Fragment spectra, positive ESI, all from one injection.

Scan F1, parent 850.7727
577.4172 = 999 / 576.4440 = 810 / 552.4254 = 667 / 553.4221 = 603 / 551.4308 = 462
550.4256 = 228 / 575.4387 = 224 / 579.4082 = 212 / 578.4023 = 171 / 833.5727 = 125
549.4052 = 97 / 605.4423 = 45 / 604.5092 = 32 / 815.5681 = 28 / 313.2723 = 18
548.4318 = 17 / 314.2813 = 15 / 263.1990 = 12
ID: Tentative composition C53H102NO6+. What was isolated is the M+2 isotope of that ion. Retention 27.6 min.

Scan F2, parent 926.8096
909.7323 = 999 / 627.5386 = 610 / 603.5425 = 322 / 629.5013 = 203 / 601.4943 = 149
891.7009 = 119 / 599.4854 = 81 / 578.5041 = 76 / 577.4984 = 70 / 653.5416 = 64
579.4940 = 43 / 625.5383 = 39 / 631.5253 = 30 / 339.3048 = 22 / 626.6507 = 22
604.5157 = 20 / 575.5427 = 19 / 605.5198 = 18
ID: Tentative composition C59H106NO6+. What was isolated is the M+2 isotope of that ion. Retention 27.6 min.

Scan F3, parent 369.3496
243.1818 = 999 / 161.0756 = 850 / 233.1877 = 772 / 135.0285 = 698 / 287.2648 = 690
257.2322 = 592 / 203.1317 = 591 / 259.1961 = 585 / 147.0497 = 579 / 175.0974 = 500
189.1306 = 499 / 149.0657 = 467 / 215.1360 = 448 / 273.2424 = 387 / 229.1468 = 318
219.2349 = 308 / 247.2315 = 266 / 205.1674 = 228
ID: The ion is C27H45+. This scan alone may not settle the call. Some main peaks are unassigned, so the spectrum may be mixed. Retention 27.6 min.

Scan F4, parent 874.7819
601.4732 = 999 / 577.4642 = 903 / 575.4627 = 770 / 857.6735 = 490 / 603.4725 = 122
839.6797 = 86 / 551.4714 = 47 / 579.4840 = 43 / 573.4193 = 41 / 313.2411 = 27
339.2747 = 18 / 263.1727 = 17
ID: The ion is C55H104NO6+. This scan alone may not settle the call. Some main peaks are unassigned, so the spectrum may be mixed. Retention 27.7 min.

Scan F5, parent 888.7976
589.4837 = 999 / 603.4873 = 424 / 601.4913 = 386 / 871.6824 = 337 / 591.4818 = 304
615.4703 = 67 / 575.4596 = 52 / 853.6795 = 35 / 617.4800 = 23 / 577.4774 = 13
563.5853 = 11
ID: Tentative composition C56H106NO6+. Confidence 0.75. Retention 27.7 min.
Peak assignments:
- 589.4837 C37H65O5+
- 603.4873 C37H65NO5+•

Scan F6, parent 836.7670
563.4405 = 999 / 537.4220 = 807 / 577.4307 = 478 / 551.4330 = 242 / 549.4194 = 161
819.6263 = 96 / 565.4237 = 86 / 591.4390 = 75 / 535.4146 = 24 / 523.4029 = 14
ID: The ion is C52H102NO6+. This scan alone may not settle the call. Some main peaks are unassigned, so the spectrum may be mixed. Retention 27.7 min.

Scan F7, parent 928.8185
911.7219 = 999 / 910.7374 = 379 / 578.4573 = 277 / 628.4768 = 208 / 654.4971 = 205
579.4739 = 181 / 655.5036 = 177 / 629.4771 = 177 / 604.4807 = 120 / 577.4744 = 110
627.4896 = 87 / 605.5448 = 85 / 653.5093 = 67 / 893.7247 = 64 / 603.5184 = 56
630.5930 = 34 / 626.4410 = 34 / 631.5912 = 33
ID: The ion is C59H108NO6+. What was isolated is the M+2 isotope of that ion. Retention 27.7 min.

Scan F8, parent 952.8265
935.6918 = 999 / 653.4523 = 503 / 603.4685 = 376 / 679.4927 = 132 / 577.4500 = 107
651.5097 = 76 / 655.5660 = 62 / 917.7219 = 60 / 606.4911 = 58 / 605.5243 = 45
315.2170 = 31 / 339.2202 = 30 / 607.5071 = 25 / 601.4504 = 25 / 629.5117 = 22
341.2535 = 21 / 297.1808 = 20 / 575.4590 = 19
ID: The ion is C61H110NO6+. This scan alone may not settle the call. Some main peaks are unassigned, so the spectrum may be mixed. Retention 27.7 min.

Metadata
Mass spectrometer: LTQ Velos ETD
Method: LC-MS/MS lipidomics positive mode
Run type: pooled QC
Dataset: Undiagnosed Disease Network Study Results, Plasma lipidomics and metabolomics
